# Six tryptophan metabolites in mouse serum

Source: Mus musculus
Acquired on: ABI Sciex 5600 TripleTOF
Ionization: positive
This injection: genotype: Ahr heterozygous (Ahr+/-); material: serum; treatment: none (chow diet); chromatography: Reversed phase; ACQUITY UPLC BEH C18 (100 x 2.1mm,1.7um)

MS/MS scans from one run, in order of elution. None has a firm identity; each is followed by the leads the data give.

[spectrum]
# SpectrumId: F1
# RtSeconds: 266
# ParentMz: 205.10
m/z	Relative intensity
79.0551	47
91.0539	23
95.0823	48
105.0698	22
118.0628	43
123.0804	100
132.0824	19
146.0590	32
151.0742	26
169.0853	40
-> Likely inorganic or metal-containing ion. This scan alone may not settle the call.

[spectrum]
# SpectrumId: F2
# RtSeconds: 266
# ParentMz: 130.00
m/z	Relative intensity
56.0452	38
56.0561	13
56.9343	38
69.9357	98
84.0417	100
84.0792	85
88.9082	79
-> Likely inorganic or metal-containing ion. This scan alone may not settle the call.

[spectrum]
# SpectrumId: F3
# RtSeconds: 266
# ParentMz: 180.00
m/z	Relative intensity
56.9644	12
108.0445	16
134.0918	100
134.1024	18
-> Likely inorganic or metal-containing ion. This scan alone may not settle the call.

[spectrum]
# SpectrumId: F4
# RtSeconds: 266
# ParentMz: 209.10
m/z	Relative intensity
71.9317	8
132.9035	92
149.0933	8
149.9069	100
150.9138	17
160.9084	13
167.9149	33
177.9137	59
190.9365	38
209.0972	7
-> Likely inorganic or metal-containing ion.

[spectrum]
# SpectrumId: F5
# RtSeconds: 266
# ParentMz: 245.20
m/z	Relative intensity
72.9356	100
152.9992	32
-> Likely inorganic or metal-containing ion. This scan alone may not settle the call.

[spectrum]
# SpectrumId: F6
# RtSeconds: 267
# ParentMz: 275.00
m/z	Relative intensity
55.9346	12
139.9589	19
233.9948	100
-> Likely inorganic or metal-containing ion. This scan alone may not settle the call.

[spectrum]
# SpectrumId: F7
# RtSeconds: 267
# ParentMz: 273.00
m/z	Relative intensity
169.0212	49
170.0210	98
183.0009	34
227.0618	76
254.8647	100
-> Likely inorganic or metal-containing ion. This scan alone may not settle the call.

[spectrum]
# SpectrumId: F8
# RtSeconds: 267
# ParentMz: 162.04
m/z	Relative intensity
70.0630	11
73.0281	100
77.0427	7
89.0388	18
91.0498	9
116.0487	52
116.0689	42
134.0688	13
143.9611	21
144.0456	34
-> Low-mass fragments fit 73.0281 C3H5O2+.

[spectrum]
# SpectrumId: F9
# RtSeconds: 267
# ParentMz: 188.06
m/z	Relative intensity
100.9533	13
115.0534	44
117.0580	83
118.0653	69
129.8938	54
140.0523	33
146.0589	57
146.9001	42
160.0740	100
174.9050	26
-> Likely inorganic or metal-containing ion. This scan alone may not settle the call.

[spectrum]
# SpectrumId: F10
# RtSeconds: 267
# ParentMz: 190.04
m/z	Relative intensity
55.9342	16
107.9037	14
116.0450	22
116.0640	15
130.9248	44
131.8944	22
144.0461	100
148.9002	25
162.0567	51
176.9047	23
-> Likely inorganic or metal-containing ion. This scan alone may not settle the call.

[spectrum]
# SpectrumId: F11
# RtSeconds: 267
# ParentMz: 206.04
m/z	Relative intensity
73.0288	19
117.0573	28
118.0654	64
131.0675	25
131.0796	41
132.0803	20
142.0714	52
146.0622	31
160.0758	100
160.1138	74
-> Likely inorganic or metal-containing ion. This scan alone may not settle the call.

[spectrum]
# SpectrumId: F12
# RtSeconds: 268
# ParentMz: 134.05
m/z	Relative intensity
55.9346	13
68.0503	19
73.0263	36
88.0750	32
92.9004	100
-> Likely inorganic or metal-containing ion. This scan alone may not settle the call.

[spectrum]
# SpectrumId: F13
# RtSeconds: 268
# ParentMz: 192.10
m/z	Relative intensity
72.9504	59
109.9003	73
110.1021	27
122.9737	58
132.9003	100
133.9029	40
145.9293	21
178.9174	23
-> Likely inorganic or metal-containing ion. This scan alone may not settle the call. The spectrum may be mixed.

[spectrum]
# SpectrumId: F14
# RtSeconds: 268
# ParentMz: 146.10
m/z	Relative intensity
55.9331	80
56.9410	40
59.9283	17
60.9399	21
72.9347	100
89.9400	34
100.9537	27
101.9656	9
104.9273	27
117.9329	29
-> Likely inorganic or metal-containing ion.

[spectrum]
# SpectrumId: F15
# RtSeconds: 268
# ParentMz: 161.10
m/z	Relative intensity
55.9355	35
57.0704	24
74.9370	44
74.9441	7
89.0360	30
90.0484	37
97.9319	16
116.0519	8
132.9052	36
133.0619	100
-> Likely inorganic or metal-containing ion. This scan alone may not settle the call.

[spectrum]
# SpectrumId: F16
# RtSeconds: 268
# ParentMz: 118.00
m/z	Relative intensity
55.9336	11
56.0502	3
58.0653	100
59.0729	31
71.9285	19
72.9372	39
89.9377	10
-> Likely inorganic or metal-containing ion. This scan alone may not settle the call.

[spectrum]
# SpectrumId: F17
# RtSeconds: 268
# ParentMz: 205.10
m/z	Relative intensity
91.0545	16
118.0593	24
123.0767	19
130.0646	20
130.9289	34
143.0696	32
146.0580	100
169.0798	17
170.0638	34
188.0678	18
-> Likely inorganic or metal-containing ion. This scan alone may not settle the call.

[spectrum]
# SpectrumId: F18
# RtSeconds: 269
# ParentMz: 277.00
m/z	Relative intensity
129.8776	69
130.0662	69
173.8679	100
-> Likely inorganic or metal-containing ion.

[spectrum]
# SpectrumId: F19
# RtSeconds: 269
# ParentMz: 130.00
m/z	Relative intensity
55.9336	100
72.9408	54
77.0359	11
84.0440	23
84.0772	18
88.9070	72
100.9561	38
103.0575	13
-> Likely inorganic or metal-containing ion.

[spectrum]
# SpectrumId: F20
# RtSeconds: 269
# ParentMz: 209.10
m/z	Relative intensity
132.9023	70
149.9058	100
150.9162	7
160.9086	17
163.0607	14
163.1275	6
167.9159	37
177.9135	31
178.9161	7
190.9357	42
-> Likely inorganic or metal-containing ion.

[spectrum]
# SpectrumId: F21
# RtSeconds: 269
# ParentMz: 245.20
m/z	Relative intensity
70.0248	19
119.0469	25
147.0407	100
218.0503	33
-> Likely inorganic or metal-containing ion. This scan alone may not settle the call.

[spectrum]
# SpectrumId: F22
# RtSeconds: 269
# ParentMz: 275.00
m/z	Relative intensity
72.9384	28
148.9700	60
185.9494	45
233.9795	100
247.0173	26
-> Likely inorganic or metal-containing ion. This scan alone may not settle the call.

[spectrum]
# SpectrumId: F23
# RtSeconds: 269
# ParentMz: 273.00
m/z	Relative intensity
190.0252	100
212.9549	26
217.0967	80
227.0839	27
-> Likely inorganic or metal-containing ion. This scan alone may not settle the call.

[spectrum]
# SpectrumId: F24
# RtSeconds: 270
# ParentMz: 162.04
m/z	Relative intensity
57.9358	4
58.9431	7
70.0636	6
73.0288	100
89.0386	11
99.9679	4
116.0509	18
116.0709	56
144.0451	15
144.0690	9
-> Low-mass fragments fit 73.0288 C3H5O2+.

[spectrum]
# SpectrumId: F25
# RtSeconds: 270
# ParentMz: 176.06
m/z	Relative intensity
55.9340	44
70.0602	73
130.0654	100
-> Likely inorganic or metal-containing ion. This scan alone may not settle the call.

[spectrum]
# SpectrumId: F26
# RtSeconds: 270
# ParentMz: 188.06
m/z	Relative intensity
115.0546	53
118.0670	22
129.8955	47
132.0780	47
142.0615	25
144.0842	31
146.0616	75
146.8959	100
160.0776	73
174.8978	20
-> Likely inorganic or metal-containing ion. This scan alone may not settle the call.

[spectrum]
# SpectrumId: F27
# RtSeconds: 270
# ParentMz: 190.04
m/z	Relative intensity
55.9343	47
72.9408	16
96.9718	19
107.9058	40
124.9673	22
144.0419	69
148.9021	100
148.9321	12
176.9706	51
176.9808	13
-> Likely inorganic or metal-containing ion. This scan alone may not settle the call.

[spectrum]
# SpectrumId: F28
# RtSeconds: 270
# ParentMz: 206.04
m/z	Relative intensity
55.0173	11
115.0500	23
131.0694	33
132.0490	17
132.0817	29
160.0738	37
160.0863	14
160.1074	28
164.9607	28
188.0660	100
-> Likely inorganic or metal-containing ion. This scan alone may not settle the call.

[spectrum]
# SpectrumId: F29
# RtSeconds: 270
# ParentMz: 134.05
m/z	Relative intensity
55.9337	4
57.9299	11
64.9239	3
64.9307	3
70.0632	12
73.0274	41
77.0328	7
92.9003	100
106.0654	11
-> Likely inorganic or metal-containing ion.

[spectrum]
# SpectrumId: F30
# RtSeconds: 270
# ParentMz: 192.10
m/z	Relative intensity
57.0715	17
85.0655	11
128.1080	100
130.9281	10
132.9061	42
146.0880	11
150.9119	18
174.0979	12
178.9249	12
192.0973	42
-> Likely inorganic or metal-containing ion. This scan alone may not settle the call. The spectrum may be mixed.

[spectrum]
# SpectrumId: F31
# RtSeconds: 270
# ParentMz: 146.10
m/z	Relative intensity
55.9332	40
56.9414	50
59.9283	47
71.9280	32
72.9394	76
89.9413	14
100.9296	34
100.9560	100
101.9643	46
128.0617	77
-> Likely inorganic or metal-containing ion. This scan alone may not settle the call.

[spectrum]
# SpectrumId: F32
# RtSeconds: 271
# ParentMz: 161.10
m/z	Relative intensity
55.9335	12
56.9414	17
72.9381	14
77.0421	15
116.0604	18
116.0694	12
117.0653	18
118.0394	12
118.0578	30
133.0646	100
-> Likely inorganic or metal-containing ion. This scan alone may not settle the call.

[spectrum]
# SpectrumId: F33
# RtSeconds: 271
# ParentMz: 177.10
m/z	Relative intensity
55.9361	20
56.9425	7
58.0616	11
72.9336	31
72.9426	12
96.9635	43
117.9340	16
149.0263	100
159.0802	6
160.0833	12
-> Likely inorganic or metal-containing ion. This scan alone may not settle the call.

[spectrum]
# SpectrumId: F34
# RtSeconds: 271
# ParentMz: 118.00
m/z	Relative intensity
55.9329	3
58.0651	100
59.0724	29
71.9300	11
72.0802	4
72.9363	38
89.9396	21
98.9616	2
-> Likely inorganic or metal-containing ion.
